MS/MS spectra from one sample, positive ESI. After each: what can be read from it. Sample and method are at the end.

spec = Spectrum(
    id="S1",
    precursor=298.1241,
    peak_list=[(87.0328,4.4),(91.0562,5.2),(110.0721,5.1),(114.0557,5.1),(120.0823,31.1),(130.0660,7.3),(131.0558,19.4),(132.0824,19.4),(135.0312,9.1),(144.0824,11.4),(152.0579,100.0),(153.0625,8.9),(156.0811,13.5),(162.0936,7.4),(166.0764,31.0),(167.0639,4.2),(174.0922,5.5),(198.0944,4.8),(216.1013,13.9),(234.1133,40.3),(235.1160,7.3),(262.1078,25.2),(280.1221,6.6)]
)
Fragments with one fitting formula: 144.0824 C10H10N+, 132.0824 C9H10N+, 130.0660 C9H8N+, 120.0823 C8H10N+, 114.0557 C5H8NO2+. Eluted at 32 s.

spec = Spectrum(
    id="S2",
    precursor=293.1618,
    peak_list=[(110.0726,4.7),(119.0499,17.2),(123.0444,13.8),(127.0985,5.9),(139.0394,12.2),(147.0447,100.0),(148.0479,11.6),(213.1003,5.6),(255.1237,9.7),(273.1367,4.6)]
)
Likely formula C14H20N4O3 ([M+H]+, ion C14H21N4O3+). This scan alone may not settle the call. Confidence 0.89. Eluted at 101 s.
Structure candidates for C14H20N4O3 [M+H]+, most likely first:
- 22% N=C(N)NCC(O)CCNC(=O)C=Cc1ccc(O)cc1
- 3% NC(N)=NCCC(O)CNC(=O)C=Cc1ccc(O)cc1
- 75% none of these
Assigned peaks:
- m/z 213.1003 C8H13N4O3+ (C6H8 lost)
- m/z 147.0447 C9H7O2+ (C5H14N4O lost)
- m/z 139.0394 C7H7O3+ (C7H14N4 lost)
- m/z 127.0985 C5H11N4+ (C9H10O3 lost)
- m/z 123.0444 C7H7O2+ (C7H14N4O lost)
- m/z 119.0499 C8H7O+ (C6H14N4O2 lost)
- m/z 110.0726 C5H8N3+ (C9H13NO3 lost)

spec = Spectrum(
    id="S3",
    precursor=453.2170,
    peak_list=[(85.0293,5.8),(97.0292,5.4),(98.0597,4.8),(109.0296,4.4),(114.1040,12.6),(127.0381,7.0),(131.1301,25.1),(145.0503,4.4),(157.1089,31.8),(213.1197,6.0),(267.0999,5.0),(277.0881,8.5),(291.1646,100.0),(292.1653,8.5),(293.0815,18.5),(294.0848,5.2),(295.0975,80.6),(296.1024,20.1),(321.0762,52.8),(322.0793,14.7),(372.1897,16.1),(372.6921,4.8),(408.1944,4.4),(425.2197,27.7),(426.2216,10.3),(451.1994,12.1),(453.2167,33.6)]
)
Losses from the precursor: C6H10O5 to 291.1646. Fragments with one fitting formula: 157.1089 C6H13N4O+, 131.1301 C5H15N4+, 97.0292 C5H5O2+, 85.0293 C4H5O2+. Eluted at 178 s.

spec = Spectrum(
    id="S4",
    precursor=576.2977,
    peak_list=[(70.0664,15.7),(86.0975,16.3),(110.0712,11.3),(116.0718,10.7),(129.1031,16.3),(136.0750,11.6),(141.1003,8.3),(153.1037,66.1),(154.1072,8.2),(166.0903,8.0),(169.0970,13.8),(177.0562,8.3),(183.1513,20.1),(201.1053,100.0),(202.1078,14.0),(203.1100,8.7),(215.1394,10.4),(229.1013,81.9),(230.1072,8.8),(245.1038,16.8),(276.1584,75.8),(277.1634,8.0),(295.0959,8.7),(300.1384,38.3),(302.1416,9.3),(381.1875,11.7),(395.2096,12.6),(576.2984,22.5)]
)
Fragments with one fitting formula: 153.1037 C8H13N2O+, 116.0718 C5H10NO2+, 110.0712 C5H8N3+, 86.0975 C5H12N+, 70.0664 C4H8N+. Eluted at 207 s.

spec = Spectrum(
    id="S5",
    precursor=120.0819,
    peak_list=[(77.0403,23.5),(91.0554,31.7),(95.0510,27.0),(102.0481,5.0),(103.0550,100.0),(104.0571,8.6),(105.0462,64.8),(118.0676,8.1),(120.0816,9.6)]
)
Tentative composition C8H10N+. May be an in-source fragment. Confidence 0.87. Eluted at 27 s.
Assigned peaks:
- m/z 120.0816 C8H10N+ (precursor)
- m/z 103.0550 C8H7+ (NH3 lost)
- m/z 91.0554 C7H7+ (CH3N lost)

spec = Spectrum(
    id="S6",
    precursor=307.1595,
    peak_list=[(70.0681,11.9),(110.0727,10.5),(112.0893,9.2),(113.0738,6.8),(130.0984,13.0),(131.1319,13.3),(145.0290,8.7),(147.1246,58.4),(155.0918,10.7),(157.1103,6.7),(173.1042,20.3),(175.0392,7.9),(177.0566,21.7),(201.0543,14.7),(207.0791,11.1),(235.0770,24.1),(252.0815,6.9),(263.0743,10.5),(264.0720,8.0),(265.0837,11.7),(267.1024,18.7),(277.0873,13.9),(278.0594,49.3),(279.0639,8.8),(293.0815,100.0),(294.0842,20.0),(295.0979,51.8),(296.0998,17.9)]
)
Reads as metal adduct ion. Confidence 0.56. Eluted at 196 s.

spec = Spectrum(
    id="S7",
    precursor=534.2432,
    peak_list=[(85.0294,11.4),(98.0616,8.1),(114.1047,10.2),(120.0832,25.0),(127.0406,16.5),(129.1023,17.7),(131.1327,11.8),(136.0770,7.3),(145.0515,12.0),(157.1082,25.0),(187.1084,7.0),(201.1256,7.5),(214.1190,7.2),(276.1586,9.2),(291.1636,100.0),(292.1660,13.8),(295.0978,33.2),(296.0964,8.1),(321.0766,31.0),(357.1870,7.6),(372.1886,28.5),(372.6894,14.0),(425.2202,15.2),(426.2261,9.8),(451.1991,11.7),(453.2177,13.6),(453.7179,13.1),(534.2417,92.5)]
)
Losses from the precursor: C6H10O5 to 372.1886. Fragments with one fitting formula: 136.0770 C8H10NO+, 127.0406 C6H7O3+, 98.0616 C5H8NO+, 85.0294 C4H5O2+. Eluted at 190 s.

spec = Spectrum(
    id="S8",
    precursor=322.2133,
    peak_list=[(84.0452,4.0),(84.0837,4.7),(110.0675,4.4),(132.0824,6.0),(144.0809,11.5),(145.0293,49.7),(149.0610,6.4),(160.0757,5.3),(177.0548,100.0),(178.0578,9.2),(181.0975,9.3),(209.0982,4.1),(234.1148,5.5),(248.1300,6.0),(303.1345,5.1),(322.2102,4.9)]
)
[M+H]+ of C17H27N3O3; best candidate, uncertain: COc1cc(C=CC(=O)NCCCCNCCCN)ccc1O. Confidence 0.55. Eluted at 55 s.
Structure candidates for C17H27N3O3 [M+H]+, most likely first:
- 55% COc1cc(C=CC(=O)NCCCCNCCCN)ccc1O
- 5% COc1cc(C=CC(=O)NCCCNCCCCN)ccc1O (in silico)
- 40% none of these
Assigned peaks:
- m/z 248.1300 C14H18NO3+ (C3H10N2 lost)
- m/z 234.1148 C13H16NO3+ (C4H12N2 lost)
- m/z 181.0975 C9H13N2O2+ (C8H15NO lost)
- m/z 177.0548 C10H9O3+ (C7H19N3 lost)
- m/z 160.0757 C10H10NO+ (C7H18N2O2 lost)
- m/z 149.0610 C9H9O2+ (C8H19N3O lost)
- m/z 145.0293 C9H5O2+ (C8H23N3O lost)
- m/z 144.0809 C10H10N+ (C7H18N2O3 lost)
- m/z 132.0824 C9H10N+ (C8H18N2O3 lost)
- m/z 84.0452 C4H6NO+

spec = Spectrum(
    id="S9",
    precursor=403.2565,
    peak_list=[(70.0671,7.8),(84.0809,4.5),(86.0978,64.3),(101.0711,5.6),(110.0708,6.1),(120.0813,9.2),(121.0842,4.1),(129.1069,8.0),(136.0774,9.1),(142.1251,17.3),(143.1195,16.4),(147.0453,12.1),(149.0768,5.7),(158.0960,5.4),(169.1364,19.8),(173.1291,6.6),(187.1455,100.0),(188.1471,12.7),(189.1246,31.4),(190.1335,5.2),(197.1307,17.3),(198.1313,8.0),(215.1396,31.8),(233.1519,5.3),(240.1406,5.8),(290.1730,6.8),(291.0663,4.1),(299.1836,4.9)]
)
Likely formula C18H34N4O6 ([M+H]+, ion C18H35N4O6+). Confidence 0.78. Eluted at 199 s.
Assigned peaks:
- m/z 290.1730 C12H24N3O5+ (C6H11NO lost)
- m/z 240.1406 C16H18NO+ (C2H17N3O5 lost)
- m/z 233.1519 C10H21N2O4+ (C8H14N2O2 lost)
- m/z 215.1396 C10H19N2O3+ (C8H16N2O3 lost)
- m/z 197.1307 C10H17N2O2+
- m/z 189.1246 C8H17N2O3+
- m/z 187.1455 C9H19N2O2+
- m/z 173.1291 C8H17N2O2+
- m/z 147.0453 C9H7O2+
- m/z 143.1195 C7H15N2O+
- m/z 136.0774 C8H10NO+
- m/z 120.0813 C8H10N+
- m/z 101.0711 C4H9N2O+
- m/z 86.0978 C5H12N+
- m/z 84.0809 C5H10N+

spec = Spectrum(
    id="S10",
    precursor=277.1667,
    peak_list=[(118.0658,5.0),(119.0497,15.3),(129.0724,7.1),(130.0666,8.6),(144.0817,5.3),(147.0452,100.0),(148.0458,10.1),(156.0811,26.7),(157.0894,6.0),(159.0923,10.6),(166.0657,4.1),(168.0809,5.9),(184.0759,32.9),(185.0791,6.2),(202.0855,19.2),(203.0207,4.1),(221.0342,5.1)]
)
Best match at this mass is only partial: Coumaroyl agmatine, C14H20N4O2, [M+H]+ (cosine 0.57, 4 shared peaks). Candidate ion formulas, none certain: C14H21N4O2+ (score 0.20, explains 75%). Fragments with one fitting formula: 159.0923 C10H11N2+, 156.0811 C11H10N+, 144.0817 C10H10N+, 130.0666 C9H8N+, 118.0658 C8H8N+. Eluted at 89 s.

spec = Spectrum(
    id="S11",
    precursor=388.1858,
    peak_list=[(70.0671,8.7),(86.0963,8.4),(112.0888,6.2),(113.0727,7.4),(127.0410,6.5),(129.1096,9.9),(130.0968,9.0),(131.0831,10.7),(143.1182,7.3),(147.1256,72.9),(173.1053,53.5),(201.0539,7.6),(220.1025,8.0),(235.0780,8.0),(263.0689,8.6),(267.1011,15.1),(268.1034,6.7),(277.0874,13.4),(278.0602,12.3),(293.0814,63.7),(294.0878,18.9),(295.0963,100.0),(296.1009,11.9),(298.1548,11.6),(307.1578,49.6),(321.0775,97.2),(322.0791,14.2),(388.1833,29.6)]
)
Fragments with one fitting formula: 147.1256 C5H15N4O+, 86.0963 C5H12N+. Eluted at 171 s.

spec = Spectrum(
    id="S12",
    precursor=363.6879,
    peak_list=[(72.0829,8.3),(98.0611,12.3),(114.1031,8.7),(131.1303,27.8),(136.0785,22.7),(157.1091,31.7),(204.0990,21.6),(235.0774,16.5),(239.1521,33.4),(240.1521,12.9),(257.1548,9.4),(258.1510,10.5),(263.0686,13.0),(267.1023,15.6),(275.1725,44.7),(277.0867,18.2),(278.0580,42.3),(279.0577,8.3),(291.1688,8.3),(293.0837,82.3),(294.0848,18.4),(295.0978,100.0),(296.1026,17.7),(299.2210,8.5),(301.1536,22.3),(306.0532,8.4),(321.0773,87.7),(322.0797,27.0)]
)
Fragments with one fitting formula: 157.1091 C6H13N4O+, 131.1303 C5H15N4+, 114.1031 C5H12N3+, 98.0611 C5H8NO+. Eluted at 208 s.

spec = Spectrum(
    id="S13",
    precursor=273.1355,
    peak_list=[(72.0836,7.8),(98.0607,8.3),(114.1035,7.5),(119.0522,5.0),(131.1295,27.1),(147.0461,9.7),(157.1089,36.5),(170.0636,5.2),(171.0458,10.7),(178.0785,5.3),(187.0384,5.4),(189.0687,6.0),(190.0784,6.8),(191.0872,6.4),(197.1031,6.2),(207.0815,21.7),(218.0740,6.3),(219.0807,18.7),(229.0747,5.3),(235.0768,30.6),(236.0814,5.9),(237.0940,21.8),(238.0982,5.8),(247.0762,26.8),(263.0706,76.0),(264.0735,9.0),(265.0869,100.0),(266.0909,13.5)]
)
Reads as metal adduct ion. Confidence 0.51. Eluted at 206 s.

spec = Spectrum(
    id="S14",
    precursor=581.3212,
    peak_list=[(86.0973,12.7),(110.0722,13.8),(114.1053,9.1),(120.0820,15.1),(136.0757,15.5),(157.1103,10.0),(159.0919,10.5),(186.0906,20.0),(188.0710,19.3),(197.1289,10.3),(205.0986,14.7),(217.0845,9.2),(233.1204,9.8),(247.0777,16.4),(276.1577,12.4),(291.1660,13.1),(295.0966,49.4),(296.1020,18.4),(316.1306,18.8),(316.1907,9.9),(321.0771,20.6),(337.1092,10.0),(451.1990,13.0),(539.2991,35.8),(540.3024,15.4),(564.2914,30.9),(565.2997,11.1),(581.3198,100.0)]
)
Likely Hordatine B, COc1cc(C=CC(=O)NCCCCNC(=N)N)cc2c1OC(c1ccc(O)cc1)C2C(=O)NCCCCNC(=N)N (C29H40N8O5, [M+H]+). Confidence 0.73. Eluted at 211 s.
Structure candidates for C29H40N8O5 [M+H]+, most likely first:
- 73% Hordatine B, COc1cc(C=CC(=O)NCCCCNC(=N)N)cc2c1OC(c1ccc(O)cc1)C2C(=O)NCCCCNC(=N)N
- 27% none of these
Assigned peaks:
- m/z 539.2991 C28H39N6O5+ (CH2N2 lost)
- m/z 451.1990 C24H27N4O5+ (C5H14N4 lost)
- m/z 337.1092 C20H17O5+
- m/z 316.1907 C15H22N7O+
- m/z 247.0777 C17H11O2+
- m/z 233.1204 C17H15N+•
- m/z 205.0986 C11H13N2O2+
- m/z 197.1289 C10H17N2O2+
- m/z 188.0710 C11H10NO2+
- m/z 159.0919 C10H11N2+
- m/z 157.1103 C6H13N4O+ (piece *C(=O)NCCCCNC(=N)N)
- m/z 136.0757 C8H10NO+
- m/z 120.0820 C8H10N+
- m/z 110.0722 C5H8N3+
- m/z 86.0973 C5H12N+

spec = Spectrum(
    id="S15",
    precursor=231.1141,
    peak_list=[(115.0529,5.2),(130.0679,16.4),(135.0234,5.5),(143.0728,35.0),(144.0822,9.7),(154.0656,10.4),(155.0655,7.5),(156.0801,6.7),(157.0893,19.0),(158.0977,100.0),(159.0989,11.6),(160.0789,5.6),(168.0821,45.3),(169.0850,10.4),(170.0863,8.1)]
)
Likely Tetrahydroharman-3-carboxylic acid, CC1NC(C(=O)O)Cc2c1[nH]c1ccccc21 (C13H14N2O2, [M+H]+). Confidence 0.72. Eluted at 104 s.
Structure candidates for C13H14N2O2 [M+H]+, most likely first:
- 72% Tetrahydroharman-3-carboxylic acid, CC1NC(C(=O)O)Cc2c1[nH]c1ccccc21
- 4% CC1c2c([nH]c3ccccc23)CNC1C(=O)O
- 24% none of these
Assigned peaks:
- m/z 168.0821 C12H10N+ (CH5NO2 lost)
- m/z 158.0977 C11H12N+ (C2H3NO2 lost)
- m/z 157.0893 C11H11N+•
- m/z 154.0656 C11H8N+ (C2H7NO2 lost)
- m/z 144.0822 C10H10N+ (C3H5NO2 lost)

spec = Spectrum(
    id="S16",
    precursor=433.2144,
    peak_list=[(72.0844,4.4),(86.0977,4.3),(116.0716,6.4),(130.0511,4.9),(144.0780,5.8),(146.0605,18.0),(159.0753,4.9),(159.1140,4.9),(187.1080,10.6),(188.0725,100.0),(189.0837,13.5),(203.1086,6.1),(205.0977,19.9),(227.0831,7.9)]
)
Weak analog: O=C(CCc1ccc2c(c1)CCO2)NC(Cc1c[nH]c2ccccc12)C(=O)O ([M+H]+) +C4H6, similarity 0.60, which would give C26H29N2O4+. Fragments with one fitting formula: 116.0716 C5H10NO2+. Eluted at 57 s.

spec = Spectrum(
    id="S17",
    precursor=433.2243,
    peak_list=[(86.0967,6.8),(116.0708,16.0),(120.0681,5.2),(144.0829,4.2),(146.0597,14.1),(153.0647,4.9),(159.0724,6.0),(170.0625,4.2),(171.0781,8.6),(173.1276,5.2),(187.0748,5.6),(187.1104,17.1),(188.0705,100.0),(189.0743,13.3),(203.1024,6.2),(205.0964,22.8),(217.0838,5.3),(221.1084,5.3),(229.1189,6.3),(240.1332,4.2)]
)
Fragments with one fitting formula: 116.0708 C5H10NO2+, 86.0967 C5H12N+. Eluted at 51 s.

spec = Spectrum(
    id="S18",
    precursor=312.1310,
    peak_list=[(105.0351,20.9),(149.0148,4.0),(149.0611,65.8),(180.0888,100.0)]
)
[M+H]+ of C12H17N5O5; best candidate, uncertain: N2,N2-Dimethylguanosine, CN(C)c1nc2c(ncn2C2OC(CO)C(O)C2O)c(=O)[nH]1. Confidence 0.68. Eluted at 44 s.
Structure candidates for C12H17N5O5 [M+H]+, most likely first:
- 68% N2,N2-Dimethylguanosine, CN(C)c1nc2c(ncn2C2OC(CO)C(O)C2O)c(=O)[nH]1
- 32% none of these
Assigned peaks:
- m/z 180.0888 C7H10N5O+ (C5H8O4 lost)
- m/z 149.0611 C9H9O2+ (C3H9N5O3 lost)
- m/z 105.0351 C7H5O+

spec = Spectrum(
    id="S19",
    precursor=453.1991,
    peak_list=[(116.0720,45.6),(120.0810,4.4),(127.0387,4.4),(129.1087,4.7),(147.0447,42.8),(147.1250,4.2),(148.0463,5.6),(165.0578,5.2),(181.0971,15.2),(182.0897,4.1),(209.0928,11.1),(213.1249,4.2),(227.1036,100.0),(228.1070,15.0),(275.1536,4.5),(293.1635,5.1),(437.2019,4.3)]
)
Tentative composition C20H29N4O8+. Confidence 0.81. Eluted at 37 s.
Assigned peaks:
- m/z 293.1635 C14H21N4O3+ (C6H8O5 lost)
- m/z 227.1036 C10H15N2O4+
- m/z 213.1249 C10H17N2O3+
- m/z 209.0928 C10H13N2O3+
- m/z 147.1250 C5H15N4O+
- m/z 147.0447 C9H7O2+
- m/z 120.0810 C8H10N+
- m/z 116.0720 C5H10NO2+

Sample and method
Source given for the study: food fermentation metagenome
Mass spectrometer: maXis
Preparation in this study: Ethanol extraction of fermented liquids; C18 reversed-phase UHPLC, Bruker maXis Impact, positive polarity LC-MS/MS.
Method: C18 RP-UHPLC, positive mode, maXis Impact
Extract: ethanol
Title: GFOP - Food - Plate3 fermentedLQ
